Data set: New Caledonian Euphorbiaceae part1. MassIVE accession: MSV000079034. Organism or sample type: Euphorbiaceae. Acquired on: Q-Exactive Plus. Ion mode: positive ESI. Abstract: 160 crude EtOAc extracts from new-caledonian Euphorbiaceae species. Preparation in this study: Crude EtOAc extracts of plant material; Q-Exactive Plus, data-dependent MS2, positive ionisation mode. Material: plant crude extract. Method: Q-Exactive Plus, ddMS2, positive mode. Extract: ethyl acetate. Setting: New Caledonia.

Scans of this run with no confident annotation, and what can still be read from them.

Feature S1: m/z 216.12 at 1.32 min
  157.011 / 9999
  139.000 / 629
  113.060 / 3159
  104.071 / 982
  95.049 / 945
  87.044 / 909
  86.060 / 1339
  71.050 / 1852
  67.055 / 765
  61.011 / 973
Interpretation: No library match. No confident formula. Small ions: 104.071 C4H10NO2+.

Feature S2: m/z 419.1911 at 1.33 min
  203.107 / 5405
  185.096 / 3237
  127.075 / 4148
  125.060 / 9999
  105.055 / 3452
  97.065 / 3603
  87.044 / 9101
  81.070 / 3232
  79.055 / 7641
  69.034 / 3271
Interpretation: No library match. No confident formula. Small ions: 105.055 C4H9O3+, 87.044 C4H7O2+, 81.070 C6H9+, 79.055 C6H7+.

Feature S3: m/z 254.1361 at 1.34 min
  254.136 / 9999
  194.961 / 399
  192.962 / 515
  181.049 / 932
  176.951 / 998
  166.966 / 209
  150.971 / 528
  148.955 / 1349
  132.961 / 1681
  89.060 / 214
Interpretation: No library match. No confident formula. Small ions: 89.060 C4H9O2+.

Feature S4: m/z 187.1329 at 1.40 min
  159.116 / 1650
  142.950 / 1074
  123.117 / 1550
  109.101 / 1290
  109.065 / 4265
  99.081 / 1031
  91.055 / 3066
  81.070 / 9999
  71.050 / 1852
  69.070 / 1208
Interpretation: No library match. No confident formula. Small ions: 81.070 C6H9+, 69.070 C5H9+.

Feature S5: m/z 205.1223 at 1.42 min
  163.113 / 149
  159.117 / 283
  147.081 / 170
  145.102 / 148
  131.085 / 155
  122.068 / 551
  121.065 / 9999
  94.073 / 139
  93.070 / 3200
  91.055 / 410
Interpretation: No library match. No confident formula.

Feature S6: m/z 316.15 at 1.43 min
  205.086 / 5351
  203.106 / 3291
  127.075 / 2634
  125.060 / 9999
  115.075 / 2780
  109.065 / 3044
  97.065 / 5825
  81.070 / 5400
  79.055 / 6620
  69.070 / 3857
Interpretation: Best ion formula, uncertain: C15H23O7+. What was isolated is the M+1 isotope of that ion.

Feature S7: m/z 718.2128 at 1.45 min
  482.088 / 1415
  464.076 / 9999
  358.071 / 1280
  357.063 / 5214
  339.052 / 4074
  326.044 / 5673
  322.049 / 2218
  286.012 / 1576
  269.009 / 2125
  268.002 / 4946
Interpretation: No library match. No confident formula.

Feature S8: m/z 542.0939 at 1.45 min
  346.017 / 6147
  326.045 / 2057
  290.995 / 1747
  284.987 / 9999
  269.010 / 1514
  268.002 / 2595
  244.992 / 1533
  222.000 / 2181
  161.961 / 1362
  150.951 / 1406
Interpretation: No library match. No confident formula.

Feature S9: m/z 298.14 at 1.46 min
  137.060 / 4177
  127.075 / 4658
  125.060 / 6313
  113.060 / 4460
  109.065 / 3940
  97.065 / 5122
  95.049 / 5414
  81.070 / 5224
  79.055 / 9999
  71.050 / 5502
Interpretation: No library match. No confident formula. Small ions: 81.070 C6H9+, 79.055 C6H7+.

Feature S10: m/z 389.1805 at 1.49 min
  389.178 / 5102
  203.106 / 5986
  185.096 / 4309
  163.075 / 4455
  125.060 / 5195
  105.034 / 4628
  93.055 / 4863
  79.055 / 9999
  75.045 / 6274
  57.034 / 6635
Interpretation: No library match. No confident formula. Small ions: 79.055 C6H7+, 75.045 C3H7O2+, 57.034 C3H5O+.

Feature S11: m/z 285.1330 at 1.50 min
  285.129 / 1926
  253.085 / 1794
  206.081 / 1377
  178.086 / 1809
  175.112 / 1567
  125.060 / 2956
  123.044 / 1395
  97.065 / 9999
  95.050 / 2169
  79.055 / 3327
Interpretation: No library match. No confident formula. Small ions: 79.055 C6H7+.

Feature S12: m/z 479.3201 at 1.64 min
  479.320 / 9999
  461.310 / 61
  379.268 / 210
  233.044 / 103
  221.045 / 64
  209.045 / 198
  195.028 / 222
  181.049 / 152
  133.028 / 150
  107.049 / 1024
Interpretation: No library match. No confident formula.

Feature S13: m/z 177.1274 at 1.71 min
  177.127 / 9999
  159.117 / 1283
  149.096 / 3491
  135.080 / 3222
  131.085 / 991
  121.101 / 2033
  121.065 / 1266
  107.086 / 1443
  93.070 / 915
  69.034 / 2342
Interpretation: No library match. No confident formula.

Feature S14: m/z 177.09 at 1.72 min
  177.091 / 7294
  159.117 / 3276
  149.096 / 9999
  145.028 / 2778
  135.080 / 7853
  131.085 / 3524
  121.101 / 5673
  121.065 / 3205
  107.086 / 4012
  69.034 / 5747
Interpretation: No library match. No confident formula.

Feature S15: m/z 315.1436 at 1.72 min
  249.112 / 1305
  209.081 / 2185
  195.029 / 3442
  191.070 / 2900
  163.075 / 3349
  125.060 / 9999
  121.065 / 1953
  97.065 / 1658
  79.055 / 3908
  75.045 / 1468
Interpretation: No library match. No confident formula. Small ions: 79.055 C6H7+, 75.045 C3H7O2+.

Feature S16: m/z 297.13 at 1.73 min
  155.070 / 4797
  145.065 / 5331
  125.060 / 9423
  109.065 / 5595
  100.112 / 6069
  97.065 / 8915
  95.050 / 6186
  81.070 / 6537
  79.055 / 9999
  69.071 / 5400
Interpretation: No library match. No confident formula. Small ions: 100.112 C6H14N+, 81.070 C6H9+, 79.055 C6H7+, 69.071 C5H9+.

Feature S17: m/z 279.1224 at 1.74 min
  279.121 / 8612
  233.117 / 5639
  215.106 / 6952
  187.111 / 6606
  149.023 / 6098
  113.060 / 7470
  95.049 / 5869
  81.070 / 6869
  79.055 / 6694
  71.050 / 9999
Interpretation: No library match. No confident formula.

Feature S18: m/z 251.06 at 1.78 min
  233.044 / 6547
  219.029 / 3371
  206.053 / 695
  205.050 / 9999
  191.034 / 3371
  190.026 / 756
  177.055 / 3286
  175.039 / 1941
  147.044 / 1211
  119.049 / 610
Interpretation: Reads as metal adduct ion.

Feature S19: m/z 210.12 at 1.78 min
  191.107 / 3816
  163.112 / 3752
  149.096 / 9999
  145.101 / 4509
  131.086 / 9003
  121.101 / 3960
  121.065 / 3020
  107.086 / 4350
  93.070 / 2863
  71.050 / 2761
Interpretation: [M+H-H2O]+ of C12H18O4; a weak lead is 12-hydroxyjasmonic acid, O=C(O)CC1CCC(=O)C1CC=CCCO or something close to it. What was isolated is the M+1 isotope of that ion.

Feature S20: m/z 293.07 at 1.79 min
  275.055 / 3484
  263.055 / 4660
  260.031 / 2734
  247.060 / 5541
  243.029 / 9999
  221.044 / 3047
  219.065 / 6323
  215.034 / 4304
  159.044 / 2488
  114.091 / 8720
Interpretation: Reads as metal adduct ion.

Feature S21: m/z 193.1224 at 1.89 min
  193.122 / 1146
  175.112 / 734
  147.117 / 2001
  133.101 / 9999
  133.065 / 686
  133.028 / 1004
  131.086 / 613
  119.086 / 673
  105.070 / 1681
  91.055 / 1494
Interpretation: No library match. No confident formula.

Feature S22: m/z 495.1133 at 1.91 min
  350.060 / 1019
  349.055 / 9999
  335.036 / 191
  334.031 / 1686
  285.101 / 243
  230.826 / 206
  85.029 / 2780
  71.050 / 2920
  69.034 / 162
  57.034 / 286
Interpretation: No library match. No confident formula.

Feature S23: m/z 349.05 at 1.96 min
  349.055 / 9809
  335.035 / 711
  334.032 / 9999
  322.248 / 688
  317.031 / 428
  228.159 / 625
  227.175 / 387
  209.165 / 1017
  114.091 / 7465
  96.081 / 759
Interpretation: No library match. No confident formula.

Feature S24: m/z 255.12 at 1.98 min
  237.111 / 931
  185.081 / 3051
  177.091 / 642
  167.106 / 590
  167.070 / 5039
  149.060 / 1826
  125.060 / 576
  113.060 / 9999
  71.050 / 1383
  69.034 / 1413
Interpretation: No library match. No confident formula.

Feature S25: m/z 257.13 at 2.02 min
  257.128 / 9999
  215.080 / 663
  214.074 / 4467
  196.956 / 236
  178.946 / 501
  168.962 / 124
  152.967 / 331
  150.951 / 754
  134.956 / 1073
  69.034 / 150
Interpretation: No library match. No confident formula.

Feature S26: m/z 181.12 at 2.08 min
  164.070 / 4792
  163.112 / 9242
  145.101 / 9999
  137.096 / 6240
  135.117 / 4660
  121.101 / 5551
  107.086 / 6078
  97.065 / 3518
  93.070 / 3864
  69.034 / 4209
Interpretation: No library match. No confident formula.

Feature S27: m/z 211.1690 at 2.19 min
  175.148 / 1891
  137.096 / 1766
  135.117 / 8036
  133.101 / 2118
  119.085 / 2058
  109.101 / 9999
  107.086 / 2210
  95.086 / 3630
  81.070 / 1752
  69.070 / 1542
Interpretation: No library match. No confident formula. Small ions: 69.070 C5H9+.

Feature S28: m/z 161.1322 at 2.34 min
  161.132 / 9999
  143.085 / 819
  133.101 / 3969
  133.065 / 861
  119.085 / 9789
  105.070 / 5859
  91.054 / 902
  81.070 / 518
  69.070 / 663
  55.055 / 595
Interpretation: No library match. No confident formula. Small ions: 69.070 C5H9+, 55.055 C4H7+.

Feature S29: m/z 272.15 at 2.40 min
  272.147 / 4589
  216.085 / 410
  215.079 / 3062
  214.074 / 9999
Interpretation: Best ion formula, uncertain: C16H19N2O2+. What was isolated is the M+1 isotope of that ion.

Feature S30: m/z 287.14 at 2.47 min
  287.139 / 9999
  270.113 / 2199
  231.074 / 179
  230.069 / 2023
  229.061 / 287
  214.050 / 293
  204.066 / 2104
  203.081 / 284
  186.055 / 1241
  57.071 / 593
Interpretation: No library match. No confident formula. Small ions: 57.071 C4H9+.

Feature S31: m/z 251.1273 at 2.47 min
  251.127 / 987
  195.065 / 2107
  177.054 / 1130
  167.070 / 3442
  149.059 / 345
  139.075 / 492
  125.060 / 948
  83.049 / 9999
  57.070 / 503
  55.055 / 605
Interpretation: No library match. No confident formula. Small ions: 57.070 C4H9+, 55.055 C4H7+.

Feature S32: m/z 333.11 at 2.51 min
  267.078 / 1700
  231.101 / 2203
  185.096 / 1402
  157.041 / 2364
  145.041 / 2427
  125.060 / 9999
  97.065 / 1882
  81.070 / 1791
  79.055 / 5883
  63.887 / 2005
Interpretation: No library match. No confident formula.

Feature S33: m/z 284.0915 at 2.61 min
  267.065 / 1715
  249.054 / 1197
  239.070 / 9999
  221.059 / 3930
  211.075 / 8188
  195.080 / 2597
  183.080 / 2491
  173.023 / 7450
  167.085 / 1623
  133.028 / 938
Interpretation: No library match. No confident formula.

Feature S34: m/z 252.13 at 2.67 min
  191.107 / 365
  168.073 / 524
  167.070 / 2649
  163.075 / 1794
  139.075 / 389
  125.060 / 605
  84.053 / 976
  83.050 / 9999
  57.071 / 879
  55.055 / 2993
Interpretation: Best ion formula, uncertain: C14H19O4+. What was isolated is the M+1 isotope of that ion.
